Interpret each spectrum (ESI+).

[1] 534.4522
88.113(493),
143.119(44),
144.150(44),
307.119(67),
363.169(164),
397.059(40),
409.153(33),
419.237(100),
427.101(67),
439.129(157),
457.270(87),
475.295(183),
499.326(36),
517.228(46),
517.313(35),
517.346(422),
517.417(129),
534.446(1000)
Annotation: Fragments with one fitting formula: 144.150 C7H18N3+, 143.119 C7H15N2O+, 88.113 C5H14N+. No formula scored well. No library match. RT 332 s.

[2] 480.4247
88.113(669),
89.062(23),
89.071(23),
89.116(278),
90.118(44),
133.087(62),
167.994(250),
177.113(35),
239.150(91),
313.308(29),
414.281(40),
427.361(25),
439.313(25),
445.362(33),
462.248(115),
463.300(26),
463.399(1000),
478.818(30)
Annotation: Ion formula probably C26H58NO6+. RT 217 s.
Assigned peaks: 239.150 C10H23O6+; 463.399 C26H55O6+

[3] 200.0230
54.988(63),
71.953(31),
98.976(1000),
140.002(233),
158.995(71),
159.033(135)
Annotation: Likely calcium adduct ion: CaC6H10NO4+. RT 321 s.

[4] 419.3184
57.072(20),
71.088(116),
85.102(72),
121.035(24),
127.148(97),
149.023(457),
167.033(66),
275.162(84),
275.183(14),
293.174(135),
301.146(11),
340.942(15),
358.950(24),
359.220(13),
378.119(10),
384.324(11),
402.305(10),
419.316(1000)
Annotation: [M+H]+ of C26H42O4; probably Diisononyl phthalate, CC(C)CCCCCCOC(=O)c1ccccc1C(=O)OCCCCCCC(C)C or a near isomer. RT 257 s.
Structure candidates for C26H42O4 [M+H]+, most likely first: Diisononyl phthalate, CC(C)CCCCCCOC(=O)c1ccccc1C(=O)OCCCCCCC(C)C: 0.75; Bis(3,5,5-trimethylhexyl) phthalate, CC(CCOC(=O)c1ccccc1C(=O)OCCC(C)CC(C)(C)C)CC(C)(C)C: 0.08; none of these: 0.17
Assigned peaks: 85.102 C6H13+; 127.148 C9H19+; 149.023 C8H5O3+; 167.033 C8H7O4+; 275.162 C17H23O3+; 293.174 C17H25O4+; 419.316 C26H43O4+ precursor

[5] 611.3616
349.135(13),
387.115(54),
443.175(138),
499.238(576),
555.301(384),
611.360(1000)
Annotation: Ion formula probably C40H52O3P+. RT 357 s.
Structure candidates for C40H51O3P [M+H]+, most likely first: CC(C)(C)c1ccc(OP(Oc2ccc(-c3ccccc3)cc2)Oc2ccc(C(C)(C)C)cc2C(C)(C)C)c(C(C)(C)C)c1 (in silico): 0.10; none of these: 0.90
Assigned peaks: 387.115 C24H20O3P+; 443.175 C28H28O3P+; 499.238 C32H36O3P+; 555.301 C36H44O3P+; 611.360 C40H52O3P+ precursor

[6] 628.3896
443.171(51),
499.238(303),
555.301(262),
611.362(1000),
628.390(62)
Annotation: Mass differences fit NH3 to 611.362. Ranked ion formulas (unconfirmed): C29H58NO13+ (score 0.50, explains 91%). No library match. RT 357 s.

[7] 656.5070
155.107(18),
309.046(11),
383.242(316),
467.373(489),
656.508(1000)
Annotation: Ion formula probably C37H70NO8+. RT 292 s.
Assigned peaks: 383.242 C21H35O6+; 467.373 C28H51O5+; 656.508 C37H70NO8+ precursor

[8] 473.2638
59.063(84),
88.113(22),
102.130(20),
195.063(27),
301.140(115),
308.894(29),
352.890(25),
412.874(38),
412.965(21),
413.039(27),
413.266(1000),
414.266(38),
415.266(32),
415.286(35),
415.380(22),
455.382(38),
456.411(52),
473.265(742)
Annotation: Ranked ion formulas (unconfirmed): C26H37N2O6+ (score 0.09, explains 41%). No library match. RT 306 s.

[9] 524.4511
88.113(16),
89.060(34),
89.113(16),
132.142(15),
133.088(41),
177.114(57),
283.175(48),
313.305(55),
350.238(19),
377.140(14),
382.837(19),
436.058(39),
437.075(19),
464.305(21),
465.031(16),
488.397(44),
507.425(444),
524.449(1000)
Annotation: Tentatively CCCCCCCCCCCCCCCCOCCOCCOCCOCCOCCOCCO or a related isomer (C28H58O7, [M+NH4]+). RT 213 s.
Structure candidates for C28H58O7 [M+NH4]+, most likely first: CCCCCCCCCCCCCCCCOCCOCCOCCOCCOCCOCCO: 0.54; none of these: 0.46
Assigned peaks: 283.175 C12H27O7+; 507.425 C28H59O7+; 524.449 C28H62NO7+ precursor

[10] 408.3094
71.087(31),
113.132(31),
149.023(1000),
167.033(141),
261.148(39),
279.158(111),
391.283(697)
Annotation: Ion C24H42NO4+, likely [M+NH4]+ of C24H38O4; structure open. RT 319 s.
Structure candidates for C24H38O4 [M+NH4]+, most likely first: Bis(2-ethylhexyl) terephthalate, CCCCC(CC)COC(=O)c1ccc(C(=O)OCC(CC)CCCC)cc1: 0.30; bis(2-ethylhexyl) benzene-1,3-dicarboxylate, CCCCC(CC)COC(=O)c1cccc(C(=O)OCC(CC)CCCC)c1: 0.09; dioctyl benzene-1,4-dicarboxylate, CCCCCCCCOC(=O)c1ccc(C(=O)OCCCCCCCC)cc1: 0.06; bis(6-methylheptyl) benzene-1,3-dicarboxylate, CC(C)CCCCCOC(=O)c1cccc(C(=O)OCCCCCC(C)C)c1: 0.04; dioctyl benzene-1,3-dicarboxylate, CCCCCCCCOC(=O)c1cccc(C(=O)OCCCCCCCC)c1: 0.04; none of these: 0.47
Assigned peaks: 149.023 C8H5O3+; 167.033 C8H7O4+; 279.158 C16H23O4+; 391.283 C24H39O4+

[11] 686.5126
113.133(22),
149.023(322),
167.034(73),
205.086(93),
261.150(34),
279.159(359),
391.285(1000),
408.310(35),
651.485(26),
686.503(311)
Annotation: Ranked ion formulas (unconfirmed): C38H73NO7P+ (score 0.69, explains 96%). The first would be C38H72NO7P as [M+H]+. Under C38H73NO7P+: fragment formulas: 391.285 C24H39O4+, 279.159 C16H23O4+, 205.086 C12H13O3+, 167.034 C8H7O4+, 149.023 C8H5O3+. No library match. RT 256 s.

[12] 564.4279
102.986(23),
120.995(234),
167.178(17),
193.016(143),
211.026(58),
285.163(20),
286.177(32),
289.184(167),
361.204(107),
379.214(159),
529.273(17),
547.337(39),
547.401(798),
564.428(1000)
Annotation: Tentatively Propanoic acid, 3,3'-sulfonylbis-, didodecyl ester, CCCCCCCCCCCCOC(=O)CCS(=O)(=O)CCC(=O)OCCCCCCCCCCCC or a related isomer (C30H58O6S, [M+NH4]+). RT 353 s.
Structure candidates for C30H58O6S [M+NH4]+, most likely first: Propanoic acid, 3,3'-sulfonylbis-, didodecyl ester, CCCCCCCCCCCCOC(=O)CCS(=O)(=O)CCC(=O)OCCCCCCCCCCCC: 0.61; none of these: 0.39
Assigned peaks: 120.995 C3H5O3S+; 193.016 C6H9O5S+; 211.026 C6H11O6S+; 289.184 C15H29O3S+; 379.214 C18H35O6S+; 547.401 C30H59O6S+; 564.428 C30H62NO6S+ precursor

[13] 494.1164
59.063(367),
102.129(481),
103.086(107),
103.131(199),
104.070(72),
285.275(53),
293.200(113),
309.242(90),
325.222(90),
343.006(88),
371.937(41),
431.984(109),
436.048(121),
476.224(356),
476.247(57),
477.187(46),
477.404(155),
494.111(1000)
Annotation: Fragments with one fitting formula: 104.070 C4H10NO2+, 103.086 C4H11N2O+, 102.129 C6H16N+. No formula scored well. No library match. RT 220 s.

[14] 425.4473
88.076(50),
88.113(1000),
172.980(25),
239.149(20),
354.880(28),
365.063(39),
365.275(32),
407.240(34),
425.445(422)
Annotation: Fragments with one fitting formula: 88.113 C5H14N+, 88.076 C4H10NO+. Ranked ion formulas (unconfirmed): C27H57N2O+ (score 0.16, explains 32%). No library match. RT 274 s.

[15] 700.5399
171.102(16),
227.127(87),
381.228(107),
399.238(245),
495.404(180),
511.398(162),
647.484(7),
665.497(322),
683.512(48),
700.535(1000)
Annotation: Mass differences fit NH3 to 683.512. Ranked ion formulas (unconfirmed): C39H74NO9+ (score 0.29, explains 98%). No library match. RT 261 s.

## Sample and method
This injection: method: QTOF positive mode; run type: standard; material: lipid standards
Dataset: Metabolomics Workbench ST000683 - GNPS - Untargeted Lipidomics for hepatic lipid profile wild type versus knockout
Tags: Metabolomics Workbench, ST000683, MS analysis
